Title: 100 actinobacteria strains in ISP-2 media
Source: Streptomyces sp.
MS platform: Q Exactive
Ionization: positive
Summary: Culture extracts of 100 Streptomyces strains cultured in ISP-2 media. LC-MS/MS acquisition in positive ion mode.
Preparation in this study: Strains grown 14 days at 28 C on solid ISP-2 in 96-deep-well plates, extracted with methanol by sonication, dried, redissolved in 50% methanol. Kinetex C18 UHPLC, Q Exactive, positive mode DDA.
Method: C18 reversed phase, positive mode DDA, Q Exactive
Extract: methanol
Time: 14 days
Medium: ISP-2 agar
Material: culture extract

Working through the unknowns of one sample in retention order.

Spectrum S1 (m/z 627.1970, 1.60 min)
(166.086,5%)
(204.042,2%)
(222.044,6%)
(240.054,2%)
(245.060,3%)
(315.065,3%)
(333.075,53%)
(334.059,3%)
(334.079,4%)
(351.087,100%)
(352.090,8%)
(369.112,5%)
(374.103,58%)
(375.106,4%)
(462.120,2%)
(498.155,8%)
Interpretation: Formula candidates: C34H31N2O10+ (score 0.10, explains 96%).

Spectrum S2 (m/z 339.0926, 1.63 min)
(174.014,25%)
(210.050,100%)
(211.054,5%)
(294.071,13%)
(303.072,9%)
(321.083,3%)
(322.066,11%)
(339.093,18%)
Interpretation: Formula candidates: C16H20ClN2O2S+ (score 0.57, explains 100%); C13H15N4O7+ (score 0.35, explains 93%). Top candidate: [M+H]+ of C16H19ClN2O2S. If C16H20ClN2O2S+: fragment formulas: 322.066 C16H17ClNO2S+, 303.072 C16H16ClN2S+, 294.071 C15H17ClNOS+, 174.014 C7H9ClNS+. Losses from the precursor: NH3 to 322.066, CH3NO to 294.071.

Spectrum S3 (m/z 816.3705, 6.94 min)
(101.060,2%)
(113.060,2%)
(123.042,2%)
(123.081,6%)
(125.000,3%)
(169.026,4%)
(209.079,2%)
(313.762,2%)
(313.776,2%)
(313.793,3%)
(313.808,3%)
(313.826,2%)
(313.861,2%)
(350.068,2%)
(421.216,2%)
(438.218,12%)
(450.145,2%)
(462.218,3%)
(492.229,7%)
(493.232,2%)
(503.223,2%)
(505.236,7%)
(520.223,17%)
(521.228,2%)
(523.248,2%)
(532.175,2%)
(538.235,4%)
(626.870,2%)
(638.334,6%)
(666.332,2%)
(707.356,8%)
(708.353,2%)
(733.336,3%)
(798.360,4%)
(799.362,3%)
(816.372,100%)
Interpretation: Losses from the precursor: H2O to 798.360. By mass alone: 123.081 C8H11O+, 113.060 C6H9O2+, 101.060 C5H9O2+.

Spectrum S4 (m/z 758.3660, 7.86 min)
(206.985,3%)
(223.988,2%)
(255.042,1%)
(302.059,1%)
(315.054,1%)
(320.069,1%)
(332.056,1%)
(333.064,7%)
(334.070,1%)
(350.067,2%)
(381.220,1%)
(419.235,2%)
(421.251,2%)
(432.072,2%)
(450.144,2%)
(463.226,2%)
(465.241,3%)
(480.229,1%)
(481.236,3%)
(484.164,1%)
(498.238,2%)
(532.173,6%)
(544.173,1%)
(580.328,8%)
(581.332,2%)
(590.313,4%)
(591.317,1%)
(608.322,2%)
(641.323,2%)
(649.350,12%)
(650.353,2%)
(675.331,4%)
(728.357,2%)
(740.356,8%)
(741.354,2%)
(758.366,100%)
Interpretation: Formula candidates: C43H56N3O5S2+ (score 0.30, explains 96%). Losses from the precursor: H2O to 740.356, CH2O to 728.357.

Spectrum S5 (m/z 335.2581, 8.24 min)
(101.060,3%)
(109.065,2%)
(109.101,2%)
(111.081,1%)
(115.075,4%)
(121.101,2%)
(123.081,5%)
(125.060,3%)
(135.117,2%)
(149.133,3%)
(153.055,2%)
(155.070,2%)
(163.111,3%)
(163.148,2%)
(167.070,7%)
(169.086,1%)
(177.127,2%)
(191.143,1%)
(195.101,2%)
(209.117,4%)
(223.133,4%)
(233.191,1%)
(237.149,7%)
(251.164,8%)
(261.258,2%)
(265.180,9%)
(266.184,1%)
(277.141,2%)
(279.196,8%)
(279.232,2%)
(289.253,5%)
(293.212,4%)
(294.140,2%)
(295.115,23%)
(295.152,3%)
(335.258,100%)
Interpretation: Best ion formula, uncertain: C21H35O3+.
Peak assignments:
- 335.258 precursor
- 293.212 C18H29O3+ (loss of C3H6)
- 289.253 C20H33O+ (loss of CH2O2)
- 279.232 C18H31O2+ (loss of C3H4O)
- 279.196 C17H27O3+ (loss of C4H8)
- 265.180 C16H25O3+ (loss of C5H10)
- 261.258 C19H33+ (loss of C2H2O3)
- 251.164 C15H23O3+ (loss of C6H12)
- 237.149 C14H21O3+ (loss of C7H14)
- 233.191 C16H25O+ (loss of C5H10O2)
- 223.133 C13H19O3+ (loss of C8H16)
- 209.117 C12H17O3+ (loss of C9H18)
- 195.101 C11H15O3+ (loss of C10H20)
- 191.143 C13H19O+ (loss of C8H16O2)
- 177.127 C12H17O+ (loss of C9H18O2)
- 169.086 C9H13O3+ (loss of C12H22)
- 167.070 C9H11O3+ (loss of C12H24)
- 163.148 C12H19+ (loss of C9H16O3)
- 163.111 C11H15O+ (loss of C10H20O2)
- 155.070 C8H11O3+ (loss of C13H24)
- 153.055 C8H9O3+ (loss of C13H26)
- 149.133 C11H17+ (loss of C10H18O3)
- 135.117 C10H15+
- 125.060 C7H9O2+
- 123.081 C8H11O+
- 121.101 C9H13+
- 115.075 C6H11O2+
- 111.081 C7H11O+
- 109.101 C8H13+
- 109.065 C7H9O+
- 101.060 C5H9O2+
Ranked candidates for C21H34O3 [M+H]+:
- CCCC(C)CC(C)CC(C)C=C(C)c1oc(=O)c(C)c(O)c1C, p=0.21
- not listed, p=0.79

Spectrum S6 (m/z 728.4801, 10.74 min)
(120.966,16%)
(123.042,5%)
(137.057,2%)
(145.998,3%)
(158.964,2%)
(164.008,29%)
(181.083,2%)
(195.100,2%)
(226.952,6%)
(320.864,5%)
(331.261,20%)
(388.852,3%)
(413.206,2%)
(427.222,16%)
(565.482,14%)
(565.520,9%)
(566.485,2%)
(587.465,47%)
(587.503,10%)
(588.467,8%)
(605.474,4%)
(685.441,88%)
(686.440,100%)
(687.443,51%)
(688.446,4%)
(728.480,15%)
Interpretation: Tentatively the lipid PE 32:1;O (C37H72NO9P, [M+Na]+).
Peak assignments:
- 728.480 precursor
- 686.440 C34H66NNaO9P+ (loss of C3H6)
- 685.441 C35H67NaO9P+ (loss of C2H5N)
- 587.465 C35H64NaO5+ (loss of C2H8NO4P)
- 565.520 C36H69O4+ (loss of CH3NNaO5P)
- 427.222 C20H37NaO6P+
- 331.261 C20H36NaO2+
- 164.008 C2H8NNaO4P+
- 123.042 C5H8NaO2+

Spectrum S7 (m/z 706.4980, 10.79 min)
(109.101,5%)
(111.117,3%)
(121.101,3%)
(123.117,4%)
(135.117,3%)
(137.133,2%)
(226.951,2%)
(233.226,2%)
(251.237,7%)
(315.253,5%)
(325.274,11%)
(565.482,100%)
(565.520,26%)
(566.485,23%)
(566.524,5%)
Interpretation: Best ion formula, uncertain: C37H73NO9P+. This ion alone may not settle the call.
Peak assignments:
- 565.520 C36H69O4+ (loss of CH4NO5P)
- 565.482 C35H65O5+ (loss of C2H8NO4P)
- 325.274 C20H37O3+
- 315.253 C18H35O4+
- 251.237 C17H31O+
- 109.101 C8H13+
